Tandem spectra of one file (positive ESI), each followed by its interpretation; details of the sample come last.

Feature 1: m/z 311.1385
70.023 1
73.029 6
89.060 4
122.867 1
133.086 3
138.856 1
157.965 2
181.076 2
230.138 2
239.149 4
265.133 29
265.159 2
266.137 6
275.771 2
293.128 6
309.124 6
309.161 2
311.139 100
Losses from the precursor: H2O to 293.128, CH2O2 to 265.133. Assigned ions: 293.128 C18H17N2O2+, 265.133 C17H17N2O+, 181.076 C12H9N2+, 73.029 C3H5O2+. Best ion formula, uncertain: C18H19N2O3+. Estimated probability 0.89. Retention 571 s.

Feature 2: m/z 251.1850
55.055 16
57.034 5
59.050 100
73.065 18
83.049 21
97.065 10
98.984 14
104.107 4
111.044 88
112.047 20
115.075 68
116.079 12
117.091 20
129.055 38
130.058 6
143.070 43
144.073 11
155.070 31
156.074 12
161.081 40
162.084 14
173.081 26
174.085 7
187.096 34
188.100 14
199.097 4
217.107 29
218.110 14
Fragments: 111.044 C6H7O2+, 59.050 C3H7O+. Best ion formula, uncertain: C12H27O5+. Estimated probability 0.79. Retention 581 s.
Possible structures for C12H26O5 [M+H]+ (probability): Tetrapropylene glycol, CC(O)COC(C)COC(C)COC(C)CO, p=0.13 | CC(O)COC(C)COCC(C)OCC(C)O, p=0.09 | CC(O)COCC(C)OC(C)COCC(C)O, p=0.04 | none of these, p=0.74

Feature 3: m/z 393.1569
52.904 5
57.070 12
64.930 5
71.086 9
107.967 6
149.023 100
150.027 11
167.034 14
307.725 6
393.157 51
[M+K]+ of C21H26N2O3, probably Yohimbine, COC(=O)C1C(O)CCC2CN3CCc4c([nH]c5ccccc45)C3CC21. This ion alone may not settle the call. Estimated probability 0.76. Retention 560 s.

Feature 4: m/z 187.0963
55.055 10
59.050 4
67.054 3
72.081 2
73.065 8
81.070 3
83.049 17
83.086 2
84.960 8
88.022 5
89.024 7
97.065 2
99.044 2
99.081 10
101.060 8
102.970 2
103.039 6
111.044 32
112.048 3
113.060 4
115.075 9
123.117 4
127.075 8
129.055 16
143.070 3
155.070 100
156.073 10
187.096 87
Losses from the precursor: CH4O to 155.070. Fragment formulas: 155.070 C8H11O3+, 129.055 C6H9O3+, 111.044 C6H7O2+, 83.049 C5H7O+. Likely formula C9H14O4 ([M+H]+, ion C9H15O4+). Estimated probability 0.73. Retention 578 s.

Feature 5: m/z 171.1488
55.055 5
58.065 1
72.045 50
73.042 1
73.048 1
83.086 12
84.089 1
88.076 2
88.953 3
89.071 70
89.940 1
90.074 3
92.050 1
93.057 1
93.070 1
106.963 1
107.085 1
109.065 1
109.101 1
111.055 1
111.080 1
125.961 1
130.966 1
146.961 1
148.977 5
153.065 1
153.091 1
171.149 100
Assigned ions: 89.071 C3H9N2O+, 72.045 C3H6NO+. Likely formula C9H18N2O ([M+H]+, ion C9H19N2O+). Estimated probability 0.89. Retention 573 s.
Possible structures for C9H18N2O [M+H]+ (probability): 3-Cyclohexyl-1,1-dimethylurea, CN(C)C(=O)NC1CCCCC1, p=0.14 | none of these, p=0.86

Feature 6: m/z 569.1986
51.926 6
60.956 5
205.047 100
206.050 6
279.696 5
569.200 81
Best ion formula, uncertain: C28H34NaO11+. Estimated probability 0.78. Retention 558 s.

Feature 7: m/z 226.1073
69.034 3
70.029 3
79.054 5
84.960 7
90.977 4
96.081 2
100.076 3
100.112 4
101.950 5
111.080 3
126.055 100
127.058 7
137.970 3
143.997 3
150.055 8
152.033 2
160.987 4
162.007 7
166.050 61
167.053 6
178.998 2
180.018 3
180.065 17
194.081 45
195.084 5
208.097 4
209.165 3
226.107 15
Losses from the precursor: CH4O to 194.081, C2H6O to 180.065. Peaks explained: 194.081 C10H12NO3+, 180.065 C9H10NO3+, 166.050 C8H8NO3+, 126.055 C6H8NO2+. Likely formula C11H15NO4 ([M+H]+, ion C11H16NO4+). Estimated probability 0.73. Retention 569 s.

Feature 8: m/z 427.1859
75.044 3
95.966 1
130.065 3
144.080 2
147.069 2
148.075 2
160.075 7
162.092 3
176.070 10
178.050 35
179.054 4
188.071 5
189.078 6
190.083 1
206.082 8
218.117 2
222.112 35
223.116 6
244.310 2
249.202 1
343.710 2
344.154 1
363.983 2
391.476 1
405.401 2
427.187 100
Fragment formulas: 222.112 C12H16NO3+, 206.082 C11H12NO3+, 188.071 C11H10NO2+, 178.050 C9H8NO3+, 176.070 C10H10NO2+, 160.075 C10H10NO+. Likely formula C23H26N2O6 ([M+H]+, ion C23H27N2O6+). Estimated probability 0.73. Retention 560 s.

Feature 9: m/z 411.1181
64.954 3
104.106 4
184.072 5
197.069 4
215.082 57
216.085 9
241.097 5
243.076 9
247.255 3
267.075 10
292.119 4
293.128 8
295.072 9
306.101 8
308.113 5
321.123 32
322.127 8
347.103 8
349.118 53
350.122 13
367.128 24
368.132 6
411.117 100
Losses from the precursor: CO2 to 367.128, CH2O2 + H2O to 347.103. Main product ions: 367.128 C20H19N2O5+, 349.118 C20H17N2O4+, 321.123 C19H17N2O3+, 215.082 C12H11N2O2+. Best ion formula, uncertain: C21H19N2O7+. Estimated probability 0.68. Retention 558 s.
Possible structures for C21H18N2O7 [M+H]+ (probability): COc1ccc2nc3c(cc2c1)C(O)n1c-3cc2c(c1=O)COC(=O)C2(O)CCO (in silico), p=0.11 | CCC(O)(C(=O)O)c1cc2n(c(=O)c1CO)Cc1cc3cc4c(cc3nc1-2)OCO4, p=0.07 | Cc1c(O)ccc(C(=O)O)c1OCC(=O)Nc1cccc(NC(=O)c2ccco2)c1 (in silico), p=0.03 | none of these, p=0.79

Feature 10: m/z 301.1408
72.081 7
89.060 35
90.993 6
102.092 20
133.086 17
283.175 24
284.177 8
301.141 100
Small ions: 102.092 C5H12NO+, 89.060 C4H9O2+, 72.081 C4H10N+. Retention 568 s.

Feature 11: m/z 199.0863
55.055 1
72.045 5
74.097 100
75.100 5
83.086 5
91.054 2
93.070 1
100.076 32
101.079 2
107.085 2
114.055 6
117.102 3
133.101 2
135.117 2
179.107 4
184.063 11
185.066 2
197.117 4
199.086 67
Small ions: 83.086 C6H11+, 74.097 C4H12N+, 72.045 C3H6NO+. Retention 573 s.

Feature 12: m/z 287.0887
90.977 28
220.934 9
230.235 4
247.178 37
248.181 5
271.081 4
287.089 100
The ion is C11H20KO6+. This ion alone may not settle the call. Retention 578 s.

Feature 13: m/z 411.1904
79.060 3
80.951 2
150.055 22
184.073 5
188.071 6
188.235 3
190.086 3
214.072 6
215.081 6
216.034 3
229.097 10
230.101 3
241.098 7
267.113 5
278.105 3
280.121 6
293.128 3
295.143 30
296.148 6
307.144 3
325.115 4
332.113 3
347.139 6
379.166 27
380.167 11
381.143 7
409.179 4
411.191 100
Losses from the precursor: CH4O to 379.166. Peaks explained: 381.143 C21H21N2O5+, 379.166 C22H23N2O4+, 295.143 C18H19N2O2+, 241.098 C14H13N2O2+, 229.097 C13H13N2O2+, 150.055 C8H8NO2+. Likely formula C23H26N2O5 ([M+H]+, ion C23H27N2O5+). Estimated probability 0.89. Retention 572 s.

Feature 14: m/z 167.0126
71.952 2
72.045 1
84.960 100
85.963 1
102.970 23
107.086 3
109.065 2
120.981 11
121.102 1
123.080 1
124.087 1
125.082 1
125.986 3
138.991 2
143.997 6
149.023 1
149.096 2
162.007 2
Reads as inorganic or metal-containing ion. Estimated probability 0.80. Retention 558 s.

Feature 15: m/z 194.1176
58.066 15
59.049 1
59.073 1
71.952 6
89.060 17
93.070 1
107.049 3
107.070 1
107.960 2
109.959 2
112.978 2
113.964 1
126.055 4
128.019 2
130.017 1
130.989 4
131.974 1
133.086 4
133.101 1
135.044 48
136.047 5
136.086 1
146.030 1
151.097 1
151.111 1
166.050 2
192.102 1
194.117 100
Losses from the precursor: C3H9N to 135.044. Likely formula C11H15NO2 ([M+H]+, ion C11H16NO2+). A better scan would help confirm this. Estimated probability 0.75. Retention 564 s.

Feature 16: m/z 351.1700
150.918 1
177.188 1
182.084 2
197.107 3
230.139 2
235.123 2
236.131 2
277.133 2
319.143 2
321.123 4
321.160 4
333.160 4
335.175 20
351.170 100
Losses from the precursor: H2O to 333.160, CH2O to 321.160. Fragments: 333.160 C21H21N2O2+, 321.160 C20H21N2O2+, 321.123 C19H17N2O3+, 197.107 C13H13N2+. The ion is C21H23N2O3+. Estimated probability 1.00. Retention 578 s.

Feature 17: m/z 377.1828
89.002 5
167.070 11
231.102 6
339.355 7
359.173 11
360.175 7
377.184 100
Losses from the precursor: H2O to 359.173. [M+Na]+ of C21H26N2O3, probably Yohimbine, COC(=O)C1C(O)CCC2CN3CCc4c([nH]c5ccccc45)C3CC21. This ion alone may not settle the call. Estimated probability 0.81. Retention 557 s.

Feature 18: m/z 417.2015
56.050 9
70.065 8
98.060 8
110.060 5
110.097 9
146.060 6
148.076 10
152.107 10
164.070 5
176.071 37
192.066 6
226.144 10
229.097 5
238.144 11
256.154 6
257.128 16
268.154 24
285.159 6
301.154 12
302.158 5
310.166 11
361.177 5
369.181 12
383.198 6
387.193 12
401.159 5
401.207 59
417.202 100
Losses from the precursor: CH2O to 387.193. Peaks explained: 387.193 C21H27N2O5+, 268.154 C14H22NO4+, 257.128 C15H17N2O2+, 176.071 C10H10NO2+. Likely formula C22H28N2O6 ([M+H]+, ion C22H29N2O6+). Estimated probability 0.71. Retention 580 s.

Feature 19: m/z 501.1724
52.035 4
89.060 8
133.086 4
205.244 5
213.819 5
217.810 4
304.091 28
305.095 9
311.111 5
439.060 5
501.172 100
Small ions: 133.086 C6H13O3+, 89.060 C4H9O2+. Tentative formulas, best first: C24H30NaO10+ (60% of fragment height). Retention 572 s.

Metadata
Organism: Mitragyna speciosa
Instrument: Q Exactive Plus
Material: leaf
Method: positive mode, Q Exactive Plus
Strain: red vein
Data set: Mitragyna speciosa alkaloid fraction from MeOH crude extract
Repository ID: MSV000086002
